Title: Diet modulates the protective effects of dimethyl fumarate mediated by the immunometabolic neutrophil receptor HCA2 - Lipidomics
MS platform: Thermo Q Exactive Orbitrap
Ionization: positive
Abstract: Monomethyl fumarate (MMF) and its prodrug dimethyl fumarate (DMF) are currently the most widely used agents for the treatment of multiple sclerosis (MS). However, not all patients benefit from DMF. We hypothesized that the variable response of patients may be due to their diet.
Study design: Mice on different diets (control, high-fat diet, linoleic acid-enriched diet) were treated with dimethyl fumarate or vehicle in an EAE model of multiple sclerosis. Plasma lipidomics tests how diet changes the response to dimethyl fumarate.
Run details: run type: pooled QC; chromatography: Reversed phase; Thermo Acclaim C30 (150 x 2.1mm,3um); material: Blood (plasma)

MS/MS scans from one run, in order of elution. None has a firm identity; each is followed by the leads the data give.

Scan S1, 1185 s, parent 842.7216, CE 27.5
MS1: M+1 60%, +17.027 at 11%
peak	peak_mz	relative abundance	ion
1	67.0544	206	C5H7+
2	69.0702	157	C5H9+
3	71.0858	498	C5H11+
4	81.0700	497	C6H9+
5	83.0858	314	C6H11+
6	85.1016	356	C6H13+
7	91.0549	145	C7H7+
8	91.9504	460
9	93.0704	139	C7H9+
10	95.0859	727	C7H11+
11	97.1015	170	C7H13+
12	109.1014	405	C8H13+
13	111.1172	156	C8H15+
14	117.0705	141	C9H9+
15	119.0859	190	C9H11+
16	121.1014	194	C9H13+
17	123.1177	252	C9H15+
18	133.1021	148	C10H13+
19	135.1176	118	C10H15+
20	137.1335	107	C10H17+
21	145.1019	172	C11H13+
22	183.1748	256	C12H23O+
23	203.1798	122	C15H23+
24	495.4422	999	C31H59O4+
25	521.4538	151	C33H61O4+
26	569.4603	116	C37H61O4+
27	575.5056	161	C37H67O4+
28	625.5136	207
What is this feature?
Composition C53H96NO6+; not identified further. A better scan would help confirm this.

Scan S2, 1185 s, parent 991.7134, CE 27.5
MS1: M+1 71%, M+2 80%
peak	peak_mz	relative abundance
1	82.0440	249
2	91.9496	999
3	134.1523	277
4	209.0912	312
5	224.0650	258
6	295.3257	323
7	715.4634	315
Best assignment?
Best ion formula, uncertain: C63H100KO6+. Another ion of the same compound would help confirm this. Much of the strong signal is not assigned to this ion.

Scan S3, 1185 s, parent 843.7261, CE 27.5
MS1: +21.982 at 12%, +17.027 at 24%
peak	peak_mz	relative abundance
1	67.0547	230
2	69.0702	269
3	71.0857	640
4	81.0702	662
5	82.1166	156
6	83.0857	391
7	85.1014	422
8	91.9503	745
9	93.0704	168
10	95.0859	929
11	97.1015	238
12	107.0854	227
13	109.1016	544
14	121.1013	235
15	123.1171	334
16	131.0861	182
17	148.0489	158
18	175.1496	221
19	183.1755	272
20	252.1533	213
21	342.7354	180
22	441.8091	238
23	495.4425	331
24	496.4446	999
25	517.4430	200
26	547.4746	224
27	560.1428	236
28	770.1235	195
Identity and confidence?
Best ion formula, uncertain: C53H96NO6+. What was isolated is the M+1 isotope of that ion.
